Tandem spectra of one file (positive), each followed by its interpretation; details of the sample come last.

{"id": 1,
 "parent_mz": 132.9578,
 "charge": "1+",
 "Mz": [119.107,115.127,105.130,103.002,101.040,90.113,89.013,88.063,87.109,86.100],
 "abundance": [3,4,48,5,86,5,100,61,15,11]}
Reads as inorganic or metal-containing ion. A better scan would help confirm this. tR 10.0 min.

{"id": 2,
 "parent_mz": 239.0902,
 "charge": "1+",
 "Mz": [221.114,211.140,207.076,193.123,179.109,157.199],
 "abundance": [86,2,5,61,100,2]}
Ion formula probably C12H15O5+. A better scan would help confirm this. Some main peaks are unassigned, so the spectrum may be mixed. tR 10.4 min.

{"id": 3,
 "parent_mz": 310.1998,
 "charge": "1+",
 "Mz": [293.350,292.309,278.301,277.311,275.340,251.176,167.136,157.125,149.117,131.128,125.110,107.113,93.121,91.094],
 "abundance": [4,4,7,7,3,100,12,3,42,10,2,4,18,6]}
Ion formula probably C15H29NNaO4+. Another ion of the same compound would help confirm this. Some main peaks are unassigned, so the spectrum may be mixed. tR 10.5 min.

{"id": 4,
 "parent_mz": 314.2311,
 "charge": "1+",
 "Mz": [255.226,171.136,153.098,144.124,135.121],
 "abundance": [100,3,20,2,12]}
Ion formula probably C17H32NO4+. A better scan would help confirm this. Some main peaks are unassigned, so the spectrum may be mixed. tR 10.6 min.

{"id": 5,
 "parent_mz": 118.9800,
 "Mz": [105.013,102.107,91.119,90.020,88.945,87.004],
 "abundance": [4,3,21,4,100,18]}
Reads as inorganic or metal-containing ion. A better scan would help confirm this. tR 10.7 min.

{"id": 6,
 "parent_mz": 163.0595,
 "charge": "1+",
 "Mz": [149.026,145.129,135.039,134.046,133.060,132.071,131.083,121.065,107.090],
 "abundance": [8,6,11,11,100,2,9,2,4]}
Ion formula probably C6H11O5+. A better scan would help confirm this. Some main peaks are unassigned, so the spectrum may be mixed. tR 10.7 min.

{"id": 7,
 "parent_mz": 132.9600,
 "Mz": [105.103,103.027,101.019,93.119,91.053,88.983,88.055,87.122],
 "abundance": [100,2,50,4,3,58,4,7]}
Reads as inorganic or metal-containing ion. A better scan would help confirm this. tR 11.0 min.

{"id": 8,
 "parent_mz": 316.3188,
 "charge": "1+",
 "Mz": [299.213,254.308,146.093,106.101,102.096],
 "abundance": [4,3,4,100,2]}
Ion formula probably C19H42NO2+. A better scan would help confirm this. Some main peaks are unassigned, so the spectrum may be mixed. tR 11.1 min.

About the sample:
Species: Homo sapiens
Acquired on: LTQ Orbitrap Velos (Thermo Scientific)
Study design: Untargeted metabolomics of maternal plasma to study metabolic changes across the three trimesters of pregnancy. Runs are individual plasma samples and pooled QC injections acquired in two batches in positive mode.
Sample: material: maternal plasma
Project: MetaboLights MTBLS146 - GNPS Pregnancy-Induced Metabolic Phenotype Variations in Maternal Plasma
